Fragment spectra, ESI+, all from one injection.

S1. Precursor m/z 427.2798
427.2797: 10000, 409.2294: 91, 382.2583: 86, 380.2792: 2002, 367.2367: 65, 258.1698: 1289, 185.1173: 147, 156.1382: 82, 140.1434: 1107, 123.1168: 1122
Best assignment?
Low-mass fragments fit 140.1434 C9H18N+. Candidate ion formulas, none certain: C22H39N2O6+ (score 0.18, explains 95%). Retention 3.4 min.

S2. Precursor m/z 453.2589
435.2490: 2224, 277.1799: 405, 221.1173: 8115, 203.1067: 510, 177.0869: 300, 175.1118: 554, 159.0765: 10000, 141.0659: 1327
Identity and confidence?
Neutral losses: H2O to 435.2490. Candidate ion formulas, none certain: C23H37N2O7+ (score 0.60, explains 100%). Top candidate: [M+H]+ of C23H36N2O7. Under C23H37N2O7+: main product ions: 435.2490 C23H35N2O6+, 277.1799 C17H25O3+, 221.1173 C13H17O3+, 203.1067 C13H15O2+, 175.1118 C12H15O+, 159.0765 C6H11N2O3+, 141.0659 C6H9N2O2+. Retention 3.7 min.

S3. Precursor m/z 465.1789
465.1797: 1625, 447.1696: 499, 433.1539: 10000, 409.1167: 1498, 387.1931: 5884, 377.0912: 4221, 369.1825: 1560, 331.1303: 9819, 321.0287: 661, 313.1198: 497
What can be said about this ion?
Neutral losses: CH4O to 433.1539, C4H8 to 409.1167. Candidate ion formulas, none certain: C24H25N4O6+ (score 0.28, explains 100%); C21H29N4O6S+ (score 0.10, explains 98%). Retention 4.5 min.

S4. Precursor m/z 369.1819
369.1819: 1769 C21H25N2O4+ (precursor), 337.1104: 327, 313.1199: 10000 C17H17N2O4+ loss of C4H8, 257.0573: 1895 C13H9N2O4+, 227.0468: 330, 181.0261: 378, 175.0155: 528
What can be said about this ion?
Best ion formula, uncertain: C21H25N2O4+. (p = 0.73). Retention 4.6 min.

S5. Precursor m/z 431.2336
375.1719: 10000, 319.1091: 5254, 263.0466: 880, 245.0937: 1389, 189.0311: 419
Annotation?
Neutral losses: C4H8 to 375.1719. Candidate ion formulas, none certain: C27H31N2O3+ (score 0.38, explains 100%); C25H36O4P+ (score 0.17, explains 100%). Retention 5.3 min.

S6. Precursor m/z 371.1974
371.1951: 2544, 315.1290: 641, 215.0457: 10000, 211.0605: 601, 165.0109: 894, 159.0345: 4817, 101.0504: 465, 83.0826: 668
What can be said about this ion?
Candidate ion formulas, none certain: C19H32O5P+ (score 0.24, explains 75%). Retention 6.5 min.

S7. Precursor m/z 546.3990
403.2327: 1705 C20H35O8+, 335.2584: 603, 291.2320: 8452 C19H31O2+, 247.2058: 5083 C17H27O+, 209.1173: 2103 C12H17O3+, 177.1122: 2375, 165.0911: 4390 C10H13O2+, 147.0805: 1340 C10H11O+, 133.0860: 10000, 121.0647: 3511 C8H9O+
Which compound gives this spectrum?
[M+NH4]+ of C29H52O8; a weak lead is CCCCCCCCCc1ccc(OCCOCCOCCOCCOCCOCCOCCO)cc1 or something close to it. (p = 0.51). Retention 6.6 min.
Structure candidates for C29H52O8 [M+NH4]+, most likely first: CCCCCCCCCc1ccc(OCCOCCOCCOCCOCCOCCOCCO)cc1, p=0.21 | CCCCCCC(C)(C)c1ccc(OCCOCCOCCOCCOCCOCCOCCO)cc1, p=0.17 | other, p=0.62

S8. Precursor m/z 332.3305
332.3315: 10000 C23H42N+ (precursor), 214.2533: 395 C14H32N+, 212.2377: 2234 C14H30N+, 119.0856: 7114 C9H11+
Annotation?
Likely dodecyl-[(4-ethylphenyl)methyl]-dimethylazanium, CCCCCCCCCCCC[N+](C)(C)Cc1ccc(CC)cc1 or a close isomer (C23H42N, [M]+). (p = 0.72). Retention 6.9 min.
Structure candidates for C23H42N [M]+, most likely first: dodecyl-[(4-ethylphenyl)methyl]-dimethylazanium, CCCCCCCCCCCC[N+](C)(C)Cc1ccc(CC)cc1, p=0.72 | other, p=0.28

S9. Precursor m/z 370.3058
352.2711: 1605, 324.3042: 904 C19H38N3O+ loss of CH2O2, 310.2304: 384, 132.0661: 10000 C5H10NO3+, 114.0404: 330, 90.0545: 654 C3H8NO2+, 86.1225: 402
Which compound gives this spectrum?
Likely formula C20H39N3O3 ([M+H]+, ion C20H40N3O3+). A better scan would help confirm this. (p = 0.90). Retention 7.4 min.

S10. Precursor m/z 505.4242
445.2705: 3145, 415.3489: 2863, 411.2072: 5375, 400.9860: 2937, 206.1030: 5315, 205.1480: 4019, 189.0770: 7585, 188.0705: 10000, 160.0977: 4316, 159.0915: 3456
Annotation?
Best ion formula, uncertain: C32H57O4+. The call may need more than this one scan. Retention 7.8 min.

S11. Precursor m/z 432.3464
415.1979: 366, 414.3621: 2729, 386.4131: 1631, 166.0647: 10000 C12H8N+, 133.0885: 410, 120.0570: 2186
Best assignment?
Likely N-Stearoyl phenylalanine, CCCCCCCCCCCCCCCCCC(=O)NC(Cc1ccccc1)C(=O)O or a close isomer (C27H45NO3, [M+H]+). (p = 0.72). Retention 8.6 min.
Structure candidates for C27H45NO3 [M+H]+, most likely first: N-Stearoyl phenylalanine, CCCCCCCCCCCCCCCCCC(=O)NC(Cc1ccccc1)C(=O)O, p=0.37 | CCCCCCCCC=CCCCCCCCCNC(Cc1ccc(O)cc1)C(=O)O, p=0.20 | other, p=0.43

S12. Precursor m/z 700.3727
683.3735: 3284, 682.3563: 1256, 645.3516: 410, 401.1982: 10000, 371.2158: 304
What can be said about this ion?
Candidate ion formulas, none certain: C42H49F3N3O3+ (score 0.83, explains 82%). Top candidate: [M+H]+ of C42H48F3N3O3. Under C42H49F3N3O3+: peaks explained: 682.3563 C42H47F3N3O2+, 645.3516 C41H48F3O3+. Retention 8.6 min.

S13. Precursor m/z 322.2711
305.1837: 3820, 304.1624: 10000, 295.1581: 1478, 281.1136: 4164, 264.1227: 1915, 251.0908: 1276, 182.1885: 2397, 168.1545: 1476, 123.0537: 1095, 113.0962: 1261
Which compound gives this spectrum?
Composition C18H37NNaO2+; not identified further. Another ion of the same compound would help confirm this. Retention 9.1 min.

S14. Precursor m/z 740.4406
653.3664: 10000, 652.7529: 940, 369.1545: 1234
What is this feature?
Candidate ion formulas, none certain: C39H68NO8P2+ (score 0.08, explains 77%). Retention 9.8 min.

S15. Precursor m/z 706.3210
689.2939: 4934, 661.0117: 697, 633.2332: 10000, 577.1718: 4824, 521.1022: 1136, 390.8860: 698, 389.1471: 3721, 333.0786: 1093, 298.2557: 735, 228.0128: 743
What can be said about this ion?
Neutral losses: NH3 to 689.2939. Candidate ion formulas, none certain: C34H48N3O13+ (score 0.08, explains 76%). Retention 10.0 min.

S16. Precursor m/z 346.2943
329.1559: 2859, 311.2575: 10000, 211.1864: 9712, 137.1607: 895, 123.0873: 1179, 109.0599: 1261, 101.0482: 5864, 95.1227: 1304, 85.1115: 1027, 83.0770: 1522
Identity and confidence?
Best ion formula, uncertain: C19H40NO4+. A better scan would help confirm this. Much of the strong signal is not assigned to this ion. Retention 10.2 min.

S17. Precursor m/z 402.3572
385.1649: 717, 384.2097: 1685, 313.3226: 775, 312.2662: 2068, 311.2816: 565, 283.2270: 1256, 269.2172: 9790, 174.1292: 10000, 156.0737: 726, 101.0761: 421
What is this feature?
Composition C23H48NO4+; not identified further. A better scan would help confirm this. Retention 10.5 min.

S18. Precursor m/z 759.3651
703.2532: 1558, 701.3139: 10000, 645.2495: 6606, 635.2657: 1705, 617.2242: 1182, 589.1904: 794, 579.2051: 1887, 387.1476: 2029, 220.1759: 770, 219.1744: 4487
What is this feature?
Unassigned. Retention 10.6 min.

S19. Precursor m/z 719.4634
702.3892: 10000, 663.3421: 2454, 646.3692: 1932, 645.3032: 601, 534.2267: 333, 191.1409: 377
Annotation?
Best ion formula, uncertain: C42H61N4O6+. The selected precursor is its M+2 isotope peak. Retention 10.8 min.

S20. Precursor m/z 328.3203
328.3209: 10000 C20H42NO2+ (precursor), 311.2942: 9551 C20H39O2+ loss of NH3, 310.3102: 2803 C20H40NO+ loss of H2O, 267.2681: 649 C18H35O+ loss of C2H7NO, 123.1168: 582 C9H15+, 111.1167: 330, 109.1010: 863 C8H13+, 97.1009: 556 C7H13+, 95.0852: 1036 C7H11+
Annotation?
Likely NAE 18:0, CCCCCCCCCCCCCCCCCC(=O)NCCO or a close isomer (C20H41NO2, [M+H]+). Class: Organonitrogen compounds. (p = 0.70). Retention 10.8 min.
Structure candidates for C20H41NO2 [M+H]+, most likely first: NAE 18:0, CCCCCCCCCCCCCCCCCC(=O)NCCO, p=0.70 | other, p=0.30

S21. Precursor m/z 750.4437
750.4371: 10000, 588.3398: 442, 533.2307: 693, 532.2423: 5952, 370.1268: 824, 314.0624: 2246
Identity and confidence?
Candidate ion formulas, none certain: C40H64NO12+ (score 0.19, explains 96%). Retention 11.3 min.

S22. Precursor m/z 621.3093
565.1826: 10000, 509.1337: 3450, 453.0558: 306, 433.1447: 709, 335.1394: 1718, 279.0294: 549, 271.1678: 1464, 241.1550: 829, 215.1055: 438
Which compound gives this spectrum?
Composition C33H51O7P2+; not identified further. A better scan would help confirm this. Much of the strong signal is not assigned to this ion. Retention 12.8 min.

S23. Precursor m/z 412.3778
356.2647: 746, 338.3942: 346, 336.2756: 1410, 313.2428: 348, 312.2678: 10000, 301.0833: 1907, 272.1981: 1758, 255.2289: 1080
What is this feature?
Composition C25H50NO3+; not identified further. Class: Fatty Acyls. A better scan would help confirm this. (p = 0.95). Retention 12.9 min.

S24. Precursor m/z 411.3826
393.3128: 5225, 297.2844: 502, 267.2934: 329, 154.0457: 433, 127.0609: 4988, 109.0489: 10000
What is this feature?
Best ion formula, uncertain: C26H51O3+. A better scan would help confirm this. Much of the strong signal is not assigned to this ion. Retention 13.6 min.

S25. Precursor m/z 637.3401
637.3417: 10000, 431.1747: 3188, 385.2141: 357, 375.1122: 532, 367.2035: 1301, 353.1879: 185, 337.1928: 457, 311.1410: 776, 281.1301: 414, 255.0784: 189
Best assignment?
Candidate ion formulas, none certain: C34H55O7P2+ (score 0.15, explains 100%). Retention 15.8 min.

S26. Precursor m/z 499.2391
499.2401: 10000 C32H36O3P+ (precursor), 444.1809: 1553, 443.1776: 7388 C28H28O3P+ loss of C4H8, 388.1182: 336, 387.1150: 2040 C24H20O3P+, 367.1463: 353, 349.1357: 222
Which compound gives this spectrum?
Best ion formula, uncertain: C32H36O3P+. A better scan would help confirm this. (p = 0.72). Retention 16.5 min.

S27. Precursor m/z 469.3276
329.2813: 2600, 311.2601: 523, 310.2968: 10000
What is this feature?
Best ion formula, uncertain: C28H46NaO4+. Another ion of the same compound would help confirm this. Retention 16.6 min.

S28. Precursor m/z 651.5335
633.4003: 1645, 367.2022: 1346, 341.2851: 10000 C24H37O+, 293.1043: 1087, 267.2918: 1763, 201.2218: 1291 C13H29O+, 199.0962: 1088 C10H15O4+, 195.1298: 1192, 157.1019: 1455 C12H13+, 145.0722: 1169
Identity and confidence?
Likely formula C43H72O5 ([M+H-H2O]+, ion C43H71O4+). Class: Glycerolipids. A better scan would help confirm this. (p = 0.88). Retention 17.4 min.

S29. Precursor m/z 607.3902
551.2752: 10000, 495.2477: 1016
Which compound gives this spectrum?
Best ion formula, uncertain: C38H56O4P+. A better scan would help confirm this. Much of the strong signal is not assigned to this ion. Retention 19.0 min.

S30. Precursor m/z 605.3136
549.2763: 6123, 493.1968: 2056, 335.1791: 10000 C19H28O3P+, 297.1016: 1387, 279.1008: 3787, 271.2390: 4121, 243.1976: 653 C14H27O3+, 241.1141: 1138, 223.0699: 870, 215.1347: 1089
Which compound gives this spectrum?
Likely Bis (2,4-di-tert-butylphenyl) pentaerythritol diphosphite, CC(C)(C)c1ccc(OP2OCC3(CO2)COP(Oc2ccc(C(C)(C)C)cc2C(C)(C)C)OC3)c(C(C)(C)C)c1 (C33H50O6P2, [M+H]+). A better scan would help confirm this. (p = 0.73). Retention 20.4 min.
Structure candidates for C33H50O6P2 [M+H]+, most likely first: Bis (2,4-di-tert-butylphenyl) pentaerythritol diphosphite, CC(C)(C)c1ccc(OP2OCC3(CO2)COP(Oc2ccc(C(C)(C)C)cc2C(C)(C)C)OC3)c(C(C)(C)C)c1, p=0.73 | other, p=0.27

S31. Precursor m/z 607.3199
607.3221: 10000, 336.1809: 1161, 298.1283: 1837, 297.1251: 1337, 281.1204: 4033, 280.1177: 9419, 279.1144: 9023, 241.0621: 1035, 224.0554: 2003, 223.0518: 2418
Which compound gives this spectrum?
Best ion formula, uncertain: C33H51O6P2+. The selected precursor is its M+2 isotope peak. Retention 20.4 min.

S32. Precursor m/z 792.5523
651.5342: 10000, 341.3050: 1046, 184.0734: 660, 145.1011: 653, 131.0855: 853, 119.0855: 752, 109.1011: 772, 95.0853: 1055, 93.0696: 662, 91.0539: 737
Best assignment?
Composition C45H79NO8P+; not identified further. Retention 20.6 min.

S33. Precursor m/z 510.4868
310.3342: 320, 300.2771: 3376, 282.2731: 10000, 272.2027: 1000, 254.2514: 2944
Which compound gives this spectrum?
Best ion formula, uncertain: C32H64NO3+. Much of the strong signal is not assigned to this ion. Retention 20.7 min.

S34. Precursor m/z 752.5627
735.5924: 762, 734.6301: 994, 694.3331: 396, 693.6086: 1054, 692.6526: 1599, 611.5401: 10000 C41H71O3+, 390.2577: 827, 389.2703: 930 C24H37O4+, 364.2231: 1091 C17H35NO5P+, 184.0412: 497 C11H6NO2+
Annotation?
Best ion formula, uncertain: C43H79NO7P+. A better scan would help confirm this. (p = 0.72). Retention 21.2 min.

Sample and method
Sample origin: Homo sapiens
Instrument: LTQ Velos ETD
Clinical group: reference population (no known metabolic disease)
Method: lipidomics LC-MS/MS positive mode
Material: cerebrospinal fluid
Title: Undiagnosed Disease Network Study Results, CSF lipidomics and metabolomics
